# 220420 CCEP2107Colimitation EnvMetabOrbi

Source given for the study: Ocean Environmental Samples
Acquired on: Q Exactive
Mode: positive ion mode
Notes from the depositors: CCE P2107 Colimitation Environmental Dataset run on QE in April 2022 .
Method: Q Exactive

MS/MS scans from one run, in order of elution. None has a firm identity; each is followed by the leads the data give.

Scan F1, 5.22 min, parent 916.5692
221.1390 1
177.1123 10 C8H17O4+ from *CCOCCOCCOCCO
175.0971 4
133.0861 56 C6H13O3+ from *CCOCCOCCO
131.0705 6 C6H11O3+
117.0911 3
113.0599 1
89.0599 100 C4H9O2+ from *CCOCCO
87.0443 29 C4H7O2+
-> Likely OCCOCCOCCOCCOCCOCCOCCOCCOCCOCCOCCOCCOCCOCCOCCOCCOCCOCCOCCOCCO (C40H82O21, [M+NH4]+). Class: Organooxygen compounds.
Possible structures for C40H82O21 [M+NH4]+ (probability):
OCCOCCOCCOCCOCCOCCOCCOCCOCCOCCOCCOCCOCCOCCOCCOCCOCCOCCOCCOCCO 0.77
none of these 0.23

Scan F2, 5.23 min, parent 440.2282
440.2326 37 C22H34NO8+ (precursor)
423.2080 23
423.1599 61
405.1931 72
405.1545 100
387.1812 84 C22H27O6+
387.1424 57
377.1598 42 C20H25O7+
369.1703 42 C22H25O5+
359.1866 40 C21H27O5+
359.1488 55 C20H23O6+
341.1751 41 C21H25O4+
341.1381 34 C20H21O5+
331.1534 22 C19H23O5+
327.1594 22 C20H23O4+
323.1648 21 C21H23O3+
313.1440 30 C19H21O4+
299.1281 22
-> The ion is C22H34NO8+.

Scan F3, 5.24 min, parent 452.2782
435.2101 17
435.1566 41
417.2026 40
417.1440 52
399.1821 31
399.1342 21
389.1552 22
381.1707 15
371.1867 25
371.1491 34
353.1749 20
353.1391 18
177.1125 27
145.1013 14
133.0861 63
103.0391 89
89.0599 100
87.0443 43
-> Fragments with one fitting formula: 145.1013 C11H13+, 133.0861 C6H13O3+, 103.0391 C4H7O3+, 89.0599 C4H9O2+, 87.0443 C4H7O2+. Often a marker: 133.0861 (polyethylene glycol unit), 89.0599 (polyethylene glycol unit); isomers are possible.

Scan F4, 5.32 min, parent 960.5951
574.1571 5
429.8101 5
205.8381 4
177.1129 7 C8H17O4+ from *CCOCCOCCOCCO
153.8599 4
133.0860 60 C6H13O3+ from *CCOCCOCCO
131.0700 6 C6H11O3+
113.0601 5 C6H9O2+
100.9110 4
91.8922 6
89.0599 100 C4H9O2+ from *CCOCCO
87.0443 26 C4H7O2+
-> Likely OCCOCCOCCOCCOCCOCCOCCOCCOCCOCCOCCOCCOCCOCCOCCOCCOCCOCCOCCOCCOCCO (C42H86O22, [M+NH4]+). Class: Organooxygen compounds.
Possible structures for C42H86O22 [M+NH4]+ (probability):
OCCOCCOCCOCCOCCOCCOCCOCCOCCOCCOCCOCCOCCOCCOCCOCCOCCOCCOCCOCCOCCO 0.76
none of these 0.24

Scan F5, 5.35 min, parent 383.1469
383.1459 11 C20H24NaO6+ (precursor)
366.1598 5
365.1354 18 C20H22NaO5+
309.1103 9 C17H18NaO4+
229.1436 12 C12H21O4+
211.1331 100 C12H19O3+
193.1223 5 C12H17O2+
183.0055 8
173.1176 8 C9H17O3+
155.1068 8 C9H15O2+
155.0106 47
137.0962 6 C9H13O+
119.0856 9 C9H11+
109.1013 22 C8H13+
98.9843 28
95.0856 5 C7H11+
91.0543 5 C7H7+
81.0701 5 C6H9+
-> Ion formula probably C20H24NaO6+.

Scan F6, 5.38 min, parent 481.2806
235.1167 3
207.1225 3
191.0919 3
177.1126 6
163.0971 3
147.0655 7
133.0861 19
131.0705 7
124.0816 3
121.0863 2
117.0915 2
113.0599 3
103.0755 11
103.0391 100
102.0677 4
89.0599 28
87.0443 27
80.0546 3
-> Tentative formulas, best first: C26H41O8+, score 0.63. If C26H41O8+: peaks explained: 177.1126 C8H17O4+, 147.0655 C6H11O4+, 133.0861 C6H13O3+, 131.0705 C6H11O3+, 103.0755 C5H11O2+, 103.0391 C4H7O3+, 89.0599 C4H9O2+, 87.0443 C4H7O2+.

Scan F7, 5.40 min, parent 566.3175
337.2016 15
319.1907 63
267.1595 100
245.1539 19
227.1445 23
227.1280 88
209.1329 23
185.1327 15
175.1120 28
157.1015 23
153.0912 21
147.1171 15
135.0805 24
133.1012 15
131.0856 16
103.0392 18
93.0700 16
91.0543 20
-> Fragments with one fitting formula: 157.1015 C12H13+, 153.0912 C9H13O2+, 147.1171 C11H15+, 135.0805 C9H11O+, 133.1012 C10H13+, 131.0856 C10H11+, 103.0392 C4H7O3+, 93.0700 C7H9+, 91.0543 C7H7+. Often a marker: 91.0543 (benzyl or tropylium); isomers are possible.

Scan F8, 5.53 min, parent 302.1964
286.0103 100
285.1696 11 C15H25O5+
269.9789 37
267.1594 91 C15H23O4+
249.1488 67 C15H21O3+
231.1382 27 C15H19O2+
221.1539 30 C14H21O2+
211.0966 18
203.1433 56 C14H19O+
181.1225 19 C11H17O2+
165.0913 19 C10H13O2+
141.0911 28 C8H13O2+
121.1013 12 C9H13+
115.0755 13 C6H11O2+
109.0650 24 C7H9O+
83.0494 16 C5H7O+
81.0701 18 C6H9+
79.0545 11 C6H7+
-> C15H28NO5+; most likely C15H24O5 as [M+NH4]+. No structure assigned.
